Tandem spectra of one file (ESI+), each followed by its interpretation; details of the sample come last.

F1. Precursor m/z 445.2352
Dominant (over 50%): m/z 113.000 [CH6O4P+],241.195 [C18H25+],333.242 [C21H33O3+]
Major (20 to 50%): m/z 81.070 [C6H9+],105.070 [C8H9+],119.086 [C9H11+],133.101,147.117 [C11H15+],161.133 [C12H17+],175.148 [C13H19+],259.205 [C18H27O+],334.246
Minor (5 to 20%): m/z 93.070 [C7H9+],95.086 [C7H11+],107.086 [C8H11+],121.101,135.117 [C10H15+],145.101 [C11H13+],159.117 [C12H15+],173.133 [C13H17+],187.037 [C4H12O6P+],242.198
Annotation?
Likely formula C22H37O7P ([M+H]+, ion C22H38O7P+). It comes off at 4.3 min.
Structure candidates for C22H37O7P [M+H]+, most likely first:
8% CCC=CCC=CCC=CCC=CCCCCC(=O)OCC(O)COP(=O)(O)OC (in silico)
3% CCC=CCC=CCC=CCC=CCCCCC(=O)OC(CO)COP(=O)(O)OC (in silico)
89% something else

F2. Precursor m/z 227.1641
Dominant (over 50%): m/z 135.117 [C10H15+ (C3H8O3 lost)],163.112 [C11H15O+ (C2H8O2 lost)]
Major (20 to 50%): m/z 81.070 [C6H9+],93.070 [C7H9+],95.086 [C7H11+],107.086 [C8H11+],145.101 [C11H13+ (C2H10O3 lost)]
Minor (5 to 20%): m/z 79.054 [C6H7+],83.086 [C6H11+],91.054 [C7H7+],97.065 [C6H9O+],107.049 [C7H7O+],117.070 [C9H9+],119.086 [C9H11+],121.065 [C8H9O+],121.101,133.101,136.120,149.133 [C11H17+ (C2H6O3 lost)],159.117 [C12H15+ (CH8O3 lost)],164.115,181.122 [C11H17O2+ (C2H6O lost)]
What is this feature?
Tentatively the lipid FA 11:2;O ethyl ester (C13H22O3, [M+H]+). It comes off at 4.2 min.

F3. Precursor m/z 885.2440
Dominant (over 50%): m/z 343.079 [C16H16NaO7+],885.243 [C40H46NaO21+ (precursor)]
Major (20 to 50%): m/z 177.055 [C10H9O3+]
Minor (5 to 20%): m/z 145.028 [C9H5O2+],149.021 [C6H6NaO3+],199.037 [C10H8NaO3+],329.085,344.083,385.097,579.151,597.156 [C28H30NaO13+]
Trace (up to 5%): m/z 109.030,117.035,127.040,169.052,178.060,343.040,403.108,580.156,589.301,598.169,864.727
Identity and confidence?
[M+Na]+ of C40H46O21; a weak lead is COc1cc(C=CC(=O)OCC2OC(COC(C)=O)(OC3OC(COC(C)=O)C(O)C(OC(C)=O)C3OC(C)=O)C(OC(=O)C=Cc3ccc(O)c(OC)c3)C2O)ccc1O or something close to it. Class: Carboxylic acids and derivatives. It comes off at 4.2 min.
Structure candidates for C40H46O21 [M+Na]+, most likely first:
30% COc1cc(C=CC(=O)OCC2OC(COC(C)=O)(OC3OC(COC(C)=O)C(OC(C)=O)C(O)C3OC(C)=O)C(OC(=O)C=Cc3ccc(O)c(OC)c3)C2O)ccc1O
19% COc1cc(C=CC(=O)OCC2OC(COC(C)=O)(OC3OC(COC(C)=O)C(O)C(OC(C)=O)C3OC(C)=O)C(OC(=O)C=Cc3ccc(O)c(OC)c3)C2O)ccc1O
12% COc1cc(C=CC(=O)OCC2OC(COC(C)=O)(OC3OC(COC(C)=O)C(OC(C)=O)C(OC(C)=O)C3O)C(OC(=O)C=Cc3ccc(O)c(OC)c3)C2O)ccc1O
6% COc1cc(C=CC(=O)OCC2OC(CO)(OC3OC(COC(C)=O)C(OC(C)=O)C(OC(C)=O)C3OC(C)=O)C(OC(=O)C=Cc3ccc(O)c(OC)c3)C2O)ccc1O
33% something else

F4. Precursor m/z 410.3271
Dominant (over 50%): m/z 254.211 [C15H28NO2+],410.327 [C24H44NO4+ (precursor)]
Major (20 to 50%): m/z 81.070 [C6H9+],88.112 [C5H14N+],170.154 [C10H20NO+],255.215,272.222 [C15H30NO3+],296.222 [C17H30NO3+],350.306 [C22H40NO2+ (C2H4O2 lost)],378.301 [C23H40NO3+ (CH4O lost)]
Minor (5 to 20%): m/z 86.097 [C5H12N+],95.086 [C7H11+],107.086 [C8H11+],114.092 [C6H12NO+],140.107 [C8H14NO+],158.154 [C9H20NO+],198.149 [C11H20NO2+],223.133 [C13H19O3+],268.227 [C16H30NO2+],273.225,291.195,379.303
Annotation?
Ion formula probably C24H44NO4+. A better scan would help confirm this. It comes off at 4.2 min.

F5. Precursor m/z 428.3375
Dominant (over 50%): m/z 272.222 [C15H30NO3+]
Major (20 to 50%): m/z 254.211 [C15H28NO2+]
Minor (5 to 20%): m/z 105.070 [C8H9+],192.138 [C12H18NO+],255.215,273.225,410.326 [C24H44NO4+ (H2O lost)],411.330,428.337 [C24H46NO5+ (precursor)]
Trace (up to 5%): m/z 81.070,86.097,88.112,133.065,166.123,170.154,184.133 [C10H18NO2+],198.149 [C11H20NO2+],274.227,291.195,296.222,350.305,378.301
Identity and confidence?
Ion formula probably C24H46NO5+. A better scan would help confirm this. It comes off at 4.2 min.

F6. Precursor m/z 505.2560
Dominant (over 50%): m/z 333.242 [C21H33O3+]
Major (20 to 50%): m/z 241.195 [C18H25+],334.246
Minor (5 to 20%): m/z 81.071 [C6H9+],93.071,95.086 [C7H11+],105.070 [C8H9+],107.086 [C8H11+],109.102 [C8H13+],119.087,121.103,129.056,131.087,133.103,135.117 [C10H15+],147.117 [C11H15+],161.133 [C12H17+],173.135,259.206 [C18H27O+],275.201 [C18H27O2+],349.239 [C21H33O4+],392.256 [C23H36O5+•]
What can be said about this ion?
Probably LPG 18:4, C24H41O9P, as [M+H]+. It comes off at 4.1 min.

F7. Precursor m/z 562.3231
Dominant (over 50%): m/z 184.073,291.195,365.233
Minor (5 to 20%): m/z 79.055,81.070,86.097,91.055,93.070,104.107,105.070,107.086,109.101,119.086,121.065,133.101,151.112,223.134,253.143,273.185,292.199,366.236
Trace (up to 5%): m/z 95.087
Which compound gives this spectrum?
Low-mass fragments fit 121.065 C8H9O+, 119.086 C9H11+, 109.101 C8H13+, 107.086 C8H11+, 105.070 C8H9+, 104.107 C5H14NO+, 93.070 C7H9+, 91.055 C7H7+, 86.097 C5H12N+, 81.070 C6H9+, 79.055 C6H7+. It comes off at 4.2 min.

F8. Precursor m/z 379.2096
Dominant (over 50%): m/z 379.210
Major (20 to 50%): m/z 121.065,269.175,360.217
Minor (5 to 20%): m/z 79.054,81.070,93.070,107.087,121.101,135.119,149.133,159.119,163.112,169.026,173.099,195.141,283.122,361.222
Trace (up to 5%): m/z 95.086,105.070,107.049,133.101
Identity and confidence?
Low-mass fragments fit 163.112 C11H15O+, 149.133 C11H17+, 105.070 C8H9+, 95.086 C7H11+, 93.070 C7H9+, 81.070 C6H9+, 79.054 C6H7+. It comes off at 4.1 min.

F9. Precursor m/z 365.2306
Dominant (over 50%): m/z 365.230 [C21H33O5+ (precursor)]
Minor (5 to 20%): m/z 107.086 [C8H11+],306.242
Trace (up to 5%): m/z 79.054 [C6H7+],81.070 [C6H9+],93.070 [C7H9+],95.086 [C7H11+],105.070 [C8H9+],119.086 [C9H11+],121.101,125.098,133.101,147.117 [C11H15+],177.127 [C12H17O+],236.165,238.181,275.204,277.216 [C18H29O2+ (C3H4O3 lost)],289.216 [C19H29O2+ (C2H4O3 lost)],293.054,307.247,348.254
Best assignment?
Ion formula probably C21H33O5+. A better scan would help confirm this. It comes off at 4.1 min.

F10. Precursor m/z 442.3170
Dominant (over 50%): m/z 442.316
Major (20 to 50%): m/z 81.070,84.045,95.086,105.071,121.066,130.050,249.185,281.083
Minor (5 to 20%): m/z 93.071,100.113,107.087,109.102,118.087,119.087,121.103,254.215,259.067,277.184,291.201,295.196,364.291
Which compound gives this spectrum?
Ion formula probably C24H44NO6+. It comes off at 4.2 min.

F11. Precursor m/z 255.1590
Dominant (over 50%): m/z 195.138 [C12H19O2+ (C2H4O2 lost)]
Minor (5 to 20%): m/z 109.101 [C8H13+],137.096 [C9H13O+],139.075 [C8H11O2+],149.133 [C11H17+],151.148 [C11H19+],167.143 [C11H19O+ (C3H4O3 lost)],196.141,255.159 [C14H23O4+ (precursor)]
Trace (up to 5%): m/z 83.086,95.086 [C7H11+],107.085,111.080,123.117,125.096 [C8H13O+],135.081,145.101,151.112,153.091,191.143,193.159,232.928
What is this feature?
Likely formula C14H22O4 ([M+H]+, ion C14H23O4+). It comes off at 4.2 min.

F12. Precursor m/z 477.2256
Dominant (over 50%): m/z 291.195 [C18H27O3+]
Major (20 to 50%): m/z 113.000,223.133 [C13H19O3+],292.199,347.220 [C21H31O4+],365.232 [C21H33O5+]
Minor (5 to 20%): m/z 79.054 [C6H7+],81.070 [C6H9+],91.054 [C7H7+],93.070 [C7H9+],95.086 [C7H11+],97.101 [C7H13+],105.070 [C8H9+],107.086 [C8H11+],109.101 [C8H13+],119.086 [C9H11+],121.065 [C8H9O+],125.096 [C8H13O+],133.101,137.060 [C8H9O2+],273.185 [C18H25O2+],366.236
Identity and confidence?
Ion formula probably C24H33N2O8+. The call may need more than this one scan. It comes off at 4.2 min.

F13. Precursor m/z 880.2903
Dominant (over 50%): m/z 177.055 [C10H9O3+]
Minor (5 to 20%): m/z 109.028 [C6H5O2+],127.039 [C6H7O3+],145.029 [C9H5O2+],169.050 [C8H9O4+],178.058,303.086 [C16H15O6+],345.097 [C18H17O7+]
Trace (up to 5%): m/z 81.034,110.033,139.041,146.034,170.055,177.033,229.073,285.081,557.174
What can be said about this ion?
[M+NH4]+ of C40H46O21; a weak lead is COc1cc(C=CC(=O)OCC2OC(COC(C)=O)(OC3OC(COC(C)=O)C(O)C(OC(C)=O)C3OC(C)=O)C(OC(=O)C=Cc3ccc(O)c(OC)c3)C2O)ccc1O or something close to it. Class: Carboxylic acids and derivatives. It comes off at 4.2 min.
Structure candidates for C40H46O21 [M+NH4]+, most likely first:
30% COc1cc(C=CC(=O)OCC2OC(COC(C)=O)(OC3OC(COC(C)=O)C(OC(C)=O)C(O)C3OC(C)=O)C(OC(=O)C=Cc3ccc(O)c(OC)c3)C2O)ccc1O
19% COc1cc(C=CC(=O)OCC2OC(COC(C)=O)(OC3OC(COC(C)=O)C(O)C(OC(C)=O)C3OC(C)=O)C(OC(=O)C=Cc3ccc(O)c(OC)c3)C2O)ccc1O
9% COc1cc(C=CC(=O)OCC2OC(COC(C)=O)(OC3OC(COC(C)=O)C(OC(C)=O)C(OC(C)=O)C3O)C(OC(=O)C=Cc3ccc(O)c(OC)c3)C2O)ccc1O
42% something else

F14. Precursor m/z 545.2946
Dominant (over 50%): m/z 118.086
Major (20 to 50%): m/z 81.070 [C6H9+],93.071 [C7H9+],105.071 [C8H9+],107.086 [C8H11+],133.103,147.046,151.114,275.199 [C18H27O2+],277.216 [C18H29O2+],295.231,349.238 [C21H33O4+],365.232 [C21H33O5+],416.255 [C25H36O5+•]
Minor (5 to 20%): m/z 95.086 [C7H11+],109.102 [C8H13+],121.065 [C8H9O+],131.087,145.103,273.187,291.201,398.242
Best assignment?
Ion formula probably C27H45O11+. A better scan would help confirm this. It comes off at 4.2 min.

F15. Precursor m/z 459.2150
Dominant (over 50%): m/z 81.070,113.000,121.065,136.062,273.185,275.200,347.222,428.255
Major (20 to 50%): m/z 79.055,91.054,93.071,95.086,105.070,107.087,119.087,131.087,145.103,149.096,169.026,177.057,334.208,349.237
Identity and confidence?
Low-mass fragments fit 105.070 C8H9+, 95.086 C7H11+, 93.071 C7H9+, 91.054 C7H7+, 81.070 C6H9+, 79.055 C6H7+. It comes off at 4.2 min.

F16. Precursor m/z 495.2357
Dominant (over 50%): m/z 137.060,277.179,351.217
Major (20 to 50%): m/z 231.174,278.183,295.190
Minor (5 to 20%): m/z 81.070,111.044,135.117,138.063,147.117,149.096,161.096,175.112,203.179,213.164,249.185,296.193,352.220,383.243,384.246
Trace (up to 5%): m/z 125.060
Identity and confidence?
Low-mass fragments fit 147.117 C11H15+, 135.117 C10H15+, 81.070 C6H9+. It comes off at 4.1 min.

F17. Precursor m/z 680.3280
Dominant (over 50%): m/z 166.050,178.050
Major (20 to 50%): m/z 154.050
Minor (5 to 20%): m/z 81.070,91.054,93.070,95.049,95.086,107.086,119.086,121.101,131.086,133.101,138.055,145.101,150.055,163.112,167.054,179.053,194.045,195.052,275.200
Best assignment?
Ranked ion formulas (unconfirmed): C34H50NO13+ (93% of fragment height). Low-mass fragments fit 145.101 C11H13+, 131.086 C10H11+, 119.086 C9H11+, 107.086 C8H11+, 95.086 C7H11+, 93.070 C7H9+, 91.054 C7H7+, 81.070 C6H9+. It comes off at 4.3 min.

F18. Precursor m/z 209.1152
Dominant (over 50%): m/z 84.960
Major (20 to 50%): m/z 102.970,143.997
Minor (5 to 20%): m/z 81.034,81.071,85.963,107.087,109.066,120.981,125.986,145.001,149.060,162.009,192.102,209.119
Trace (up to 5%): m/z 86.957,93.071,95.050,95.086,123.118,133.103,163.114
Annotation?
Composition C10H18NaO3+; not identified further. This ion alone may not settle the call. Much of the strong signal is not assigned to this ion. It comes off at 4.1 min.

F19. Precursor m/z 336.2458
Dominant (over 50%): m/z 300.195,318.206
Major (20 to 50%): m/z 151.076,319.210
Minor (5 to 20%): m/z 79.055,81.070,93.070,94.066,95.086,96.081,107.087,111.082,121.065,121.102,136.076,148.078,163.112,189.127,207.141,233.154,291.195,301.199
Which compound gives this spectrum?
Low-mass fragments fit 136.076 C8H10NO+, 121.065 C8H9O+, 96.081 C6H10N+, 95.086 C7H11+, 93.070 C7H9+, 81.070 C6H9+, 79.055 C6H7+. It comes off at 4.2 min.

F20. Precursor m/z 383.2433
Dominant (over 50%): m/z 137.060 [C8H9O2+],277.180 [C17H25O3+]
Major (20 to 50%): m/z 295.189 [C17H27O4+ (C4H8O2 lost)]
Minor (5 to 20%): m/z 81.070 [C6H9+],93.070 [C7H9+],95.086 [C7H11+],105.071,107.087,109.066,111.044 [C6H7O2+],113.060 [C6H9O2+],133.101,147.117 [C11H15+],161.099,177.130,203.183,231.178,249.189,254.179,278.183,306.242,333.139
Which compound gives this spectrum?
Likely formula C21H34O6 ([M+H]+, ion C21H35O6+). A better scan would help confirm this. It comes off at 4.1 min.

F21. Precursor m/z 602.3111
Dominant (over 50%): m/z 455.258 [C23H39N2O5S+]
Major (20 to 50%): m/z 456.261
Minor (5 to 20%): m/z 81.070 [C6H9+],116.017 [C4H6NOS+],209.115 [C10H15N3O2+•],231.043,242.121 [C12H20NO2S+],326.214 [C18H32NO2S+],344.140,352.231 [C20H34NO2S+],370.241 [C20H36NO3S+],457.258
Trace (up to 5%): m/z 95.086 [C7H11+],162.022,224.111 [C12H18NOS+],277.216 [C18H29O2+],309.194,334.220 [C20H32NOS+],335.211,353.238,409.251 [C22H37N2O3S+],527.278 [C26H43N2O7S+ (C2H5NO2 lost)]
Which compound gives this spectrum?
Ion formula probably C28H48N3O9S+. This ion alone may not settle the call. It comes off at 4.1 min.

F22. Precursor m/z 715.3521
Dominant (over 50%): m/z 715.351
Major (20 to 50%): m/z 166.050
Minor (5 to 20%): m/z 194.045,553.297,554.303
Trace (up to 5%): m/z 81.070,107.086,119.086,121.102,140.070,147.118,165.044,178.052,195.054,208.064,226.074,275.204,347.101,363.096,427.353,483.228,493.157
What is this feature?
Ion formula probably C33H56NaO15+. A better scan would help confirm this. It comes off at 4.1 min.

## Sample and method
Source: Zea mays with Bacillus subtilis
MS platform: Q-Exactive
Preparation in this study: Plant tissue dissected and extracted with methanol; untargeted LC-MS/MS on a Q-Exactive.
Extract: methanol
Treatment: Bacillus subtilis inoculation
Material: corn plant tissue
Study: Corn-Bacillus Interaction V
